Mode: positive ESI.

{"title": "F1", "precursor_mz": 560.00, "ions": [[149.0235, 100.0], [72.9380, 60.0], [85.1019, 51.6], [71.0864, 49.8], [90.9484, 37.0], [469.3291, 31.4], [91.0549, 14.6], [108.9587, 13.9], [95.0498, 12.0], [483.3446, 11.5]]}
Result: No annotation. Retention 38.5 min.

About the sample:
Instrument: Q Exactive
Run details: run type: pooled QC
Title: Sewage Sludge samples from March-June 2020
